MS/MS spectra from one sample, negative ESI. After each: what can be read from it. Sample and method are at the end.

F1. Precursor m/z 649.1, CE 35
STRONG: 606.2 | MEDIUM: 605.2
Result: Ion formula probably C29H29O17-. This scan alone may not settle the call. Elutes at 46.9 min.

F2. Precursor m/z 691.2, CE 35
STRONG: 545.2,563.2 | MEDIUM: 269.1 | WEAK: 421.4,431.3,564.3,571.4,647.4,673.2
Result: Ion formula probably C32H35O17-. This scan alone may not settle the call. Elutes at 49.1 min.

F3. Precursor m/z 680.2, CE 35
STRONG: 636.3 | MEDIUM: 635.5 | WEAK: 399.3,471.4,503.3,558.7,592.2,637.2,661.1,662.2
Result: Ion formula C30H31O18-; adduct and structure open. The selected precursor is its M+1 isotope peak. Elutes at 48.4 min.

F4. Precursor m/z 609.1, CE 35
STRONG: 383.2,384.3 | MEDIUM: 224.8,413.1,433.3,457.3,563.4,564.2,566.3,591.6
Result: Ion formula probably C27H29O16-. This scan alone may not settle the call. Elutes at 45.3 min.

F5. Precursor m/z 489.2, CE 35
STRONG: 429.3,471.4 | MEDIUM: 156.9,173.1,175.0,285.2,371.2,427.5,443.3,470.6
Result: Ion formula C22H33O12-; adduct and structure open. This scan alone may not settle the call. Elutes at 46.4 min.

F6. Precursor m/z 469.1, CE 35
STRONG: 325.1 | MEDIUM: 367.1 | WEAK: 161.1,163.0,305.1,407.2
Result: Ion formula C21H25O12-; adduct and structure open. This scan alone may not settle the call. Elutes at 45.1 min.

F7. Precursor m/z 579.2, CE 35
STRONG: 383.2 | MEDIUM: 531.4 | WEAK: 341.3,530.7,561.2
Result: Ion formula probably C28H35O13-. This scan alone may not settle the call. Elutes at 45.3 min.

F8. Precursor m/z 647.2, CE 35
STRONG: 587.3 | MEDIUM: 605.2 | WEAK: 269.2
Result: Ion formula C30H31O16-; adduct and structure open. This scan alone may not settle the call. Elutes at 49.3 min.

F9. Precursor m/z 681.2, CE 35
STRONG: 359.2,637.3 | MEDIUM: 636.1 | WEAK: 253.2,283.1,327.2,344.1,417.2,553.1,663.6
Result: Ion formula probably C30H31O18-. The selected precursor is its M+2 isotope peak. Elutes at 48.4 min.

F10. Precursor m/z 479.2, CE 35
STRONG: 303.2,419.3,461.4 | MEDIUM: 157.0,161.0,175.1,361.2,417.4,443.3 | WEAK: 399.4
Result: Ion formula C21H35O12-; adduct and structure open. This scan alone may not settle the call. Elutes at 46.7 min.

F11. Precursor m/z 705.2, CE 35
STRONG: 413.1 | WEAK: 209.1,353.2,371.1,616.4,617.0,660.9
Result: Ion formula probably C29H37O20-. This ion alone may not settle the call. Elutes at 45.0 min.

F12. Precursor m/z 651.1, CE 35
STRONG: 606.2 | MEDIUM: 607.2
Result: Ion formula probably C29H29O17-. The selected precursor is its M+2 isotope peak. Elutes at 47.0 min.

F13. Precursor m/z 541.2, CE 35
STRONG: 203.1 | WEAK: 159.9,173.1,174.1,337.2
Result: Ion formula probably C24H29O14-. This scan alone may not settle the call. Elutes at 47.0 min.

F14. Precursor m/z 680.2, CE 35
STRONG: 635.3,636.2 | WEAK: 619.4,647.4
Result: Ion formula C30H31O18-; adduct and structure open. The selected precursor is its M+1 isotope peak. Elutes at 48.9 min.

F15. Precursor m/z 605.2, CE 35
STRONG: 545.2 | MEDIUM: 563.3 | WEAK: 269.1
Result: Ion formula C28H29O15-; adduct and structure open. This scan alone may not settle the call. Elutes at 47.0 min.

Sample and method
Listed for the study as a whole: Petroselinum crispum, blank sample
MS platform: LTQ-FT (Thermo Fisher Scientific)
Sample metadata: treatment: cultivation shelf grown; cultivar: Paramount; tissue: root
Study: LC-MS analysis of parsley
